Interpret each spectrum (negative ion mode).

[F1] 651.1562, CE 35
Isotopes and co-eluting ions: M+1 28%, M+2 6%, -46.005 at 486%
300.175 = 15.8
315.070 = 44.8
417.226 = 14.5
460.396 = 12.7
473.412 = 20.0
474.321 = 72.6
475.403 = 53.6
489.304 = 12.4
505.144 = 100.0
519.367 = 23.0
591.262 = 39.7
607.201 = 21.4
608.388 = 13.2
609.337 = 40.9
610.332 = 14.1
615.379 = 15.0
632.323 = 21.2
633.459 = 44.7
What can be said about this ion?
Best ion formula, uncertain: C29H31O17-. Some main peaks are unassigned, so the spectrum may be mixed. Observed at 3131 s.

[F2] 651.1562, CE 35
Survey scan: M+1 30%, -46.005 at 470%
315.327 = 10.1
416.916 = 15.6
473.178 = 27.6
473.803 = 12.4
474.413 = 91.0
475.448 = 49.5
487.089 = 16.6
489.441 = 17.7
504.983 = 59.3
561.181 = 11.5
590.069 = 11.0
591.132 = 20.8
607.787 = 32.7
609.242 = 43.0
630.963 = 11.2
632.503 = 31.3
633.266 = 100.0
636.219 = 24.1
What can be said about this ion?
Best ion formula, uncertain: C29H31O17-. Some main peaks are unassigned, so the spectrum may be mixed. Observed at 3133 s.

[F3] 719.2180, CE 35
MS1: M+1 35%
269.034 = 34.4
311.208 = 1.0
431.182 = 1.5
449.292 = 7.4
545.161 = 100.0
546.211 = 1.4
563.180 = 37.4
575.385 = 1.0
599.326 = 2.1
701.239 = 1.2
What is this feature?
Formula candidates: C28H40N4O16P- (89% of fragment height); C26H45N2O17P2- (89% of fragment height). Observed at 3142 s.

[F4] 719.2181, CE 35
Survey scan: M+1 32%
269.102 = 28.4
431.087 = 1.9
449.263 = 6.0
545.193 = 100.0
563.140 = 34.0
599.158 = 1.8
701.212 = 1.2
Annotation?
Formula candidates: C42H34F3N2O4S- (100% of fragment height). Observed at 3144 s.

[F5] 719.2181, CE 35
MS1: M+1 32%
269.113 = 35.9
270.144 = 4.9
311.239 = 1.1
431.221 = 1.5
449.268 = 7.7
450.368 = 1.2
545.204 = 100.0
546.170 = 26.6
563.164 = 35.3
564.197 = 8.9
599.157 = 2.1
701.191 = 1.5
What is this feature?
Formula candidates: C28H40N4O16P- (94% of fragment height). Observed at 3145 s.

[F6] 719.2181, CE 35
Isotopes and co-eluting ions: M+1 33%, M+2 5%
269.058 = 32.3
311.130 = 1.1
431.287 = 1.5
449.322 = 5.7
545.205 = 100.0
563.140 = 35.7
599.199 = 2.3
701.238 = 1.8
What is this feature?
Formula candidates: C26H45N2O17P2- (95% of fragment height). Observed at 3146 s.

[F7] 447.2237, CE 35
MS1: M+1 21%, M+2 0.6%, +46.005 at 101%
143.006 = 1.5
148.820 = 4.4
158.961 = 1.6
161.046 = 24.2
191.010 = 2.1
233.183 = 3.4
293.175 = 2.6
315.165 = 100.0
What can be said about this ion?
Best ion formula, uncertain: C21H35O10-. Another ion of the same compound would help confirm this. Estimated probability 0.81. Observed at 3147 s.
Assigned peaks: 315.165: C12H27O9- (C9H8O lost); 161.046: C6H9O5-

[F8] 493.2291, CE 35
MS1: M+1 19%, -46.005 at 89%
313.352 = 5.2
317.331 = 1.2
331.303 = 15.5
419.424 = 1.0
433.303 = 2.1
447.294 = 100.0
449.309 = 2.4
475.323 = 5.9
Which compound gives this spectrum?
Best ion formula, uncertain: C22H37O12-. A better scan would help confirm this. Some main peaks are unassigned, so the spectrum may be mixed. Observed at 3149 s.

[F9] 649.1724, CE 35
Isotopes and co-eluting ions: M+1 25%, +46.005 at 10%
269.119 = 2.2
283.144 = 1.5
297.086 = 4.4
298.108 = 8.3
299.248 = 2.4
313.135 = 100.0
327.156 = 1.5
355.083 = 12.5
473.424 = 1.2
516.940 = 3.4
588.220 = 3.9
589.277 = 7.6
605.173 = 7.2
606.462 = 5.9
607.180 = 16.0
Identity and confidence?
Formula candidates: C25H33N2O18- (65% of fragment height). Observed at 3150 s.

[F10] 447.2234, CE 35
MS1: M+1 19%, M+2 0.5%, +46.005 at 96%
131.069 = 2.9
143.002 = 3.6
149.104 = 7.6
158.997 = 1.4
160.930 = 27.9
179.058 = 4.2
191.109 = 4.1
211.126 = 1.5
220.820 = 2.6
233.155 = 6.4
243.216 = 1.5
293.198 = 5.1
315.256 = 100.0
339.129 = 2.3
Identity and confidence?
Best ion formula, uncertain: C21H35O10-. Another ion of the same compound would help confirm this. Observed at 3153 s.

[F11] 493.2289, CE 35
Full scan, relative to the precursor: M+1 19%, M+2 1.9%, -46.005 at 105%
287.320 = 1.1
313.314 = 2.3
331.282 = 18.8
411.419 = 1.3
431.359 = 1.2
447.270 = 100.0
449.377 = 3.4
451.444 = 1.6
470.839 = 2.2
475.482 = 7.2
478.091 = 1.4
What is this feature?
Best ion formula, uncertain: C22H37O12-. A better scan would help confirm this. Some main peaks are unassigned, so the spectrum may be mixed. Observed at 3153 s.

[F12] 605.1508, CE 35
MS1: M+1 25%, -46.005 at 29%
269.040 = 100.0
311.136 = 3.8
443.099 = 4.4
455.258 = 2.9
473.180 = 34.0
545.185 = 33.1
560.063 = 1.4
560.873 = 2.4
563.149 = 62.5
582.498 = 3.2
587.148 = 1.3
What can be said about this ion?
Best ion formula, uncertain: C28H29O15-. A better scan would help confirm this. Estimated probability 0.70. Observed at 3157 s.
Assigned peaks: 473.180: C25H29O9- (C3O6 lost); 443.099: C22H19O10- (C6H10O5 lost)

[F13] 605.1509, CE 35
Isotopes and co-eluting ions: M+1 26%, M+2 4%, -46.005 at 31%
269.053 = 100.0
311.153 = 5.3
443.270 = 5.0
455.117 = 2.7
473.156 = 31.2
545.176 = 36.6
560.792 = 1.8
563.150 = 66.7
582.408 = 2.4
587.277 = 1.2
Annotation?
Best ion formula, uncertain: C28H29O15-. A better scan would help confirm this. Some main peaks are unassigned, so the spectrum may be mixed. Observed at 3159 s.

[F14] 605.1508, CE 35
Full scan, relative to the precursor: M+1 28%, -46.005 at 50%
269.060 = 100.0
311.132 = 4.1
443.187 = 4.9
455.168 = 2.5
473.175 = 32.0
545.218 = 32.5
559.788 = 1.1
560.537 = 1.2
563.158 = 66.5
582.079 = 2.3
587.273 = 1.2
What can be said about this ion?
Best ion formula, uncertain: C28H29O15-. A better scan would help confirm this. Some main peaks are unassigned, so the spectrum may be mixed. Observed at 3162 s.

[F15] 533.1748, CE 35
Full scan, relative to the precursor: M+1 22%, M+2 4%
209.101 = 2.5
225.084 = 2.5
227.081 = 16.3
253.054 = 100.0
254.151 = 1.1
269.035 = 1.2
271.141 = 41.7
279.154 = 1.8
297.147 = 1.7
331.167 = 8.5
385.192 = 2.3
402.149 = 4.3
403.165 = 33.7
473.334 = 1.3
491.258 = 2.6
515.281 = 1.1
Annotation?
Formula candidates: C17H33N4O13S- (91% of fragment height). Observed at 3180 s.

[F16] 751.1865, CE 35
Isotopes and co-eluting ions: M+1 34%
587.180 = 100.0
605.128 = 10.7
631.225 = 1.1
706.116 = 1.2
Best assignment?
Composition C37H35O17-; not identified further. A better scan would help confirm this. Observed at 3182 s.

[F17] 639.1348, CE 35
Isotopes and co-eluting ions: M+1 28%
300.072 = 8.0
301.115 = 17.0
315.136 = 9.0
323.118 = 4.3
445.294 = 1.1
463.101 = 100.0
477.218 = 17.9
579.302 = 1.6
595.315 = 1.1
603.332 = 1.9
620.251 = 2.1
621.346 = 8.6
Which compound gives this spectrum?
Best ion formula, uncertain: C31H27O15-. Observed at 3182 s.

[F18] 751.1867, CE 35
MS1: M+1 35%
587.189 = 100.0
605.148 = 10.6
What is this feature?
Composition C37H35O17-; not identified further. A better scan would help confirm this. Observed at 3184 s.

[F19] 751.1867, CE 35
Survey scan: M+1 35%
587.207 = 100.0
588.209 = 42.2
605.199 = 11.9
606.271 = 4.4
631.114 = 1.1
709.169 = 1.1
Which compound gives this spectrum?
Composition C37H35O17-; not identified further. A better scan would help confirm this. Some main peaks are unassigned, so the spectrum may be mixed. Observed at 3185 s.

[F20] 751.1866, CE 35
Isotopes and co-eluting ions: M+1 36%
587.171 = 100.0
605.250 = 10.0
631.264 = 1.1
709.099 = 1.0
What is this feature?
Best ion formula, uncertain: C37H35O17-. A better scan would help confirm this. Estimated probability 0.90. Observed at 3186 s.
Assigned peaks: 587.171: C36H27O8- (CH8O9 lost)

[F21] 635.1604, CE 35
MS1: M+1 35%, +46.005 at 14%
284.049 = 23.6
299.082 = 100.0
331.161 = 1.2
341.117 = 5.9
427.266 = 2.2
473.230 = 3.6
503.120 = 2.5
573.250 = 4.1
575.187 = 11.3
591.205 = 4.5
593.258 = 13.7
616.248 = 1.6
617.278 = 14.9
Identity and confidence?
Best ion formula, uncertain: C29H31O16-. A better scan would help confirm this. Some main peaks are unassigned, so the spectrum may be mixed. Observed at 3187 s.

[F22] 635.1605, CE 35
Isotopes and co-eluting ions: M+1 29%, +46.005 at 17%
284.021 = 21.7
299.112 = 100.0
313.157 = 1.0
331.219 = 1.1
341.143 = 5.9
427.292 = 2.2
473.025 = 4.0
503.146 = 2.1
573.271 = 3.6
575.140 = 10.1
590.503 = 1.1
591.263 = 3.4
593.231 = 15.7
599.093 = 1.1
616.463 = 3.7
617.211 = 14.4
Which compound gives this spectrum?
Best ion formula, uncertain: C29H31O16-. A better scan would help confirm this. Observed at 3188 s.

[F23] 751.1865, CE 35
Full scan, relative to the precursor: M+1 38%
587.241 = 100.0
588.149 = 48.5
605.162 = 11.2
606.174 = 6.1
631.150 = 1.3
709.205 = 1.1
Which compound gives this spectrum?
Composition C37H35O17-; not identified further. A better scan would help confirm this. Some main peaks are unassigned, so the spectrum may be mixed. Observed at 3189 s.

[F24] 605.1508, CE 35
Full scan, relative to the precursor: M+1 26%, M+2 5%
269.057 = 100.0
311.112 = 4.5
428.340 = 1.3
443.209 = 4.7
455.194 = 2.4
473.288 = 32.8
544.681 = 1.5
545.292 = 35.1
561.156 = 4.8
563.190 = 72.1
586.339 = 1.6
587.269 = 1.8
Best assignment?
Best ion formula, uncertain: C28H29O15-. A better scan would help confirm this. Some main peaks are unassigned, so the spectrum may be mixed. Observed at 3193 s.

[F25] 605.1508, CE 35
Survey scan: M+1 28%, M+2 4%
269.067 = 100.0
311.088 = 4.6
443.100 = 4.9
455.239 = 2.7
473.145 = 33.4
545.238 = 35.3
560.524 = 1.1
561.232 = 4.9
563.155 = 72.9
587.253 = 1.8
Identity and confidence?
Best ion formula, uncertain: C28H29O15-. A better scan would help confirm this. Estimated probability 0.70. Observed at 3196 s.
Assigned peaks: 473.145: C24H25O10- (C4H4O5 lost); 443.100: C22H19O10- (C6H10O5 lost); 269.067: C12H13O7-

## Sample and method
Listed for the study as a whole: Petroselinum crispum, blank sample
Acquired on: LTQ-FT (Thermo Fisher Scientific)
Sample metadata: tissue: shoot; organism: Petroselinum crispum; cultivar: Paramount
Data set: LC-MS analysis of parsley
